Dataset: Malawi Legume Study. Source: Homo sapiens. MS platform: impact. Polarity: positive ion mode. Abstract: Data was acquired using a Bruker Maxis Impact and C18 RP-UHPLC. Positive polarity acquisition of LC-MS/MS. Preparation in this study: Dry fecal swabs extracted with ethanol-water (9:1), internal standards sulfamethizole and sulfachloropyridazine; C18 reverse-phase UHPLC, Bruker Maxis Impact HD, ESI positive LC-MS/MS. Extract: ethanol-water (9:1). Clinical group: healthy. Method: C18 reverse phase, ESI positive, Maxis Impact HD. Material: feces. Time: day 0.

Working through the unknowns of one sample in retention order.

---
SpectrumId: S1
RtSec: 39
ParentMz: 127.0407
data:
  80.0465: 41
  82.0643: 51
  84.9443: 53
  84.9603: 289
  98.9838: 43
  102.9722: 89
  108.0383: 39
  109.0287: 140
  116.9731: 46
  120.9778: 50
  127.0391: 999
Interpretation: Reads as inorganic or metal-containing ion. This scan alone may not settle the call. (p = 0.72)

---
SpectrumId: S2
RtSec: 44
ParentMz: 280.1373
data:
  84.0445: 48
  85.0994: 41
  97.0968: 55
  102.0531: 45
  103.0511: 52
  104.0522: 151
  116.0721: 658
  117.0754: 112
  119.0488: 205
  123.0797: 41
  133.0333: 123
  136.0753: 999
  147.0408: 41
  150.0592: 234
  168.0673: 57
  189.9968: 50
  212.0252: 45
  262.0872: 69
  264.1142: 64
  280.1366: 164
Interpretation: Ranked ion formulas (unconfirmed): C15H22NO2S+ (61% of fragment height). The first would be C15H21NO2S as [M+H]+. Under C15H22NO2S+: fragments: 150.0592 C5H12NO2S+, 136.0753 C8H10NO+, 133.0333 C5H9O2S+, 123.0797 C8H11O+, 119.0488 C8H7O+, 116.0721 C5H10NO2+, 104.0522 C4H10NS+, 84.0445 C4H6NO+. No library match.

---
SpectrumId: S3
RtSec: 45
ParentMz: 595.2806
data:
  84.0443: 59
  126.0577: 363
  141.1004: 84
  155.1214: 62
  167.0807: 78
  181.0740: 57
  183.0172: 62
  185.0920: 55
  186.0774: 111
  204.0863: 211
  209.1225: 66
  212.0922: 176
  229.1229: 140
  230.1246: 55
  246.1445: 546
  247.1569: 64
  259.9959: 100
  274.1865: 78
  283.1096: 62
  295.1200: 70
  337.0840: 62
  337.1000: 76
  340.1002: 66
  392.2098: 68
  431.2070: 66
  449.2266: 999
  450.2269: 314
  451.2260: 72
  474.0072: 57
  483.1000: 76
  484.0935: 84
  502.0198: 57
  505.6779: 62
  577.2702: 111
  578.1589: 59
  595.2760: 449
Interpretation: Neutral losses: H2O to 577.2702, C6H10O4 to 449.2266. No confident formula. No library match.

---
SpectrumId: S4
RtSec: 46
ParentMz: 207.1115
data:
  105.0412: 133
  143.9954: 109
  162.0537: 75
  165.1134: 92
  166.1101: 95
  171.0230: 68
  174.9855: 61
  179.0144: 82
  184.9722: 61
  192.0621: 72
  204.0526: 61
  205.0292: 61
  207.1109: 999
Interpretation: Best ion formula, uncertain: C9H16N2NaO2+. Another ion of the same compound would help confirm this.

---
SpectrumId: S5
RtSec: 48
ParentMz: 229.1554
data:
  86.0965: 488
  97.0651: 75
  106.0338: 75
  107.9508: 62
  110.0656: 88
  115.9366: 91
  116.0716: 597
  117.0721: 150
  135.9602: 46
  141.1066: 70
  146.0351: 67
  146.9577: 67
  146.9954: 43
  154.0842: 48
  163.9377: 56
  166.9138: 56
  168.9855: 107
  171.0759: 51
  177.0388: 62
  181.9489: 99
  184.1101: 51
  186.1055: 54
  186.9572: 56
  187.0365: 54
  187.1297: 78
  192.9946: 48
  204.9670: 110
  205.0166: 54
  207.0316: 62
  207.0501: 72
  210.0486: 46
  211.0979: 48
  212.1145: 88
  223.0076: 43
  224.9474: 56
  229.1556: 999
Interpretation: Likely formula C11H20N2O3 ([M+H]+, ion C11H21N2O3+).

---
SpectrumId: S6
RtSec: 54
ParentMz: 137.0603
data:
  91.0310: 92
  91.0548: 733  # C7H7+ loss of CH2O2
  92.0617: 69
  95.0502: 231  # C6H7O+ loss of C2H2O
  98.9859: 84
  114.0595: 84
  119.0172: 98
  119.0496: 999  # C8H7O+ loss of H2O
  134.0157: 87
  137.0601: 384  # C8H9O2+ precursor
Interpretation: Tentatively Phenylacetic acid, O=C(O)Cc1ccccc1 (C8H8O2, [M+H]+). (p = 0.66).
Candidates for C8H8O2 [M+H]+, with the chance of each: Phenylacetic acid, O=C(O)Cc1ccccc1, p=0.66; 2'-Hydroxyacetophenone, CC(=O)c1ccccc1O, p=0.05; 3,4-Dihydroxystyrene, C=Cc1ccc(O)c(O)c1, p=0.04; not listed, p=0.25

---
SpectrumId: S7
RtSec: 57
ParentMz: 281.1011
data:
  84.0428: 84
  104.0554: 48
  119.0342: 119
  120.0638: 126
  123.1196: 48
  135.0319: 45
  136.0627: 999  # C5H6N5+
  137.0553: 42  # C3H9N2O4+
  150.0611: 116
  162.0416: 586  # C6H4N5O+
  163.0460: 64
  181.2024: 53
  189.0578: 41
  193.0283: 45
  236.9932: 74
  257.0477: 73
  257.1295: 56
  263.0847: 73
  281.0989: 450  # C10H13N6O4+ precursor
Interpretation: Likely formula C10H12N6O4 ([M+H]+, ion C10H13N6O4+). (p = 0.80).
Candidates for C10H12N6O4 [M+H]+, with the chance of each: 3-hydroxy-2-(7H-purin-6-ylcarbamoylamino)butanoic acid, CC(O)C(NC(=O)Nc1ncnc2nc[nH]c12)C(=O)O, p=0.23; CC(O)C(NC(=O)Nc1ncnc2[nH]ncc12)C(=O)O, p=0.04; 5-(6-aminopurin-9-yl)-3,4-dihydroxyoxolane-2-carboxamide, NC(=O)C1OC(n2cnc3c(N)ncnc32)C(O)C1O, p=0.03; not listed, p=0.70

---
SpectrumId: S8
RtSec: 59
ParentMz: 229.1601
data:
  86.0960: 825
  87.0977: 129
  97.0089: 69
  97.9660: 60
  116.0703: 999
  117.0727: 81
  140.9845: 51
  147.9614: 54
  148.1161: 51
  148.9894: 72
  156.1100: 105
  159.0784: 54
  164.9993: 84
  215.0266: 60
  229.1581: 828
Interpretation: No confident formula. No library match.
